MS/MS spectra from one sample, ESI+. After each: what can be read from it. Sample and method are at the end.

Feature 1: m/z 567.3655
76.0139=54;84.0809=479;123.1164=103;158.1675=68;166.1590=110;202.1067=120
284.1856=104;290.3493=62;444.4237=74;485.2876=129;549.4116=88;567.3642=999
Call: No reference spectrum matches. Formula: undetermined. By mass alone: 166.1590 C11H20N+, 123.1164 C9H15+, 84.0809 C5H10N+. Commonly read as 84.0809 (lysine or pipecolate immonium), though other structures fit. It comes off at 2.7 min.

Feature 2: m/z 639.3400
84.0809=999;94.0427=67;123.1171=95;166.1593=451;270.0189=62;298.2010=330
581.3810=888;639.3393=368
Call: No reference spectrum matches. Formula: undetermined. By mass alone: 166.1593 C11H20N+, 123.1171 C9H15+, 84.0809 C5H10N+. Commonly read as 84.0809 (lysine or pipecolate immonium), though other structures fit. It comes off at 2.5 min.

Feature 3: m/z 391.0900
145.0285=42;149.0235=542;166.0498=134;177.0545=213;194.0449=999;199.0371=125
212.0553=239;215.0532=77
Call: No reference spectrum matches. Formula candidates: C19H16N2NaO6+ 0.36. It comes off at 1.8 min.

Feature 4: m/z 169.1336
85.0649=47 "C5H9O+";86.0602=245 "C4H8NO+";93.0333=54;110.0361=56;111.0441=529;125.0595=228
142.1227=999 "C8H16NO+";151.0386=130;169.1336=141 "C9H17N2O+ precursor"
Call: C9H17N2O+; most likely C9H16N2O as [M+H]+. No structure assigned. A better scan would help confirm this. (p = 0.74). It comes off at 2.3 min.

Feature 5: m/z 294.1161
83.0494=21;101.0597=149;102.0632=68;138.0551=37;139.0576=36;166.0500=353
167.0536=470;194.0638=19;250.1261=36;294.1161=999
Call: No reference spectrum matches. Formula: undetermined. By mass alone: 138.0551 C7H8NO2+, 101.0597 C5H9O2+. It comes off at 2.8 min.

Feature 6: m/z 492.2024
121.0649=216 "C8H9O+";137.0598=999 "C8H9O2+";164.0708=66 "C9H10NO2+";175.0753=363 "C11H11O2+";187.0756=58 "C12H11O2+";201.0546=235 "C12H9O3+"
203.0709=40 "C12H11O3+";205.0869=52 "C12H13O3+";311.1289=49 "C19H19O4+";355.1196=78;440.2708=41;492.2036=58 "C28H30NO7+ precursor"
Call: Best ion formula, uncertain: C28H30NO7+. (p = 0.83). It comes off at 3.0 min.

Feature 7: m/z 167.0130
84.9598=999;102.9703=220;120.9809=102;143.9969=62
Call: Reads as inorganic or metal-containing ion. (p = 0.80). It comes off at 3.2 min.

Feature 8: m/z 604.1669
185.0421=108 "C6H10NaO5+";248.0528=235 "C10H11NNaO5+";263.2819=75;299.9084=63;379.0993=999 "C16H20NaO9+";559.2111=66
Call: Best ion formula, uncertain: C26H31NNaO14+. (p = 0.83). It comes off at 1.9 min.

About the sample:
Organism: Zea mays, Bacillus subtilis
Acquired on: Q-Exactive
Preparation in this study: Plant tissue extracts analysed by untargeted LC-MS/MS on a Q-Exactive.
This injection: material: root; time: time point T1
Project: Corn Time Laps II
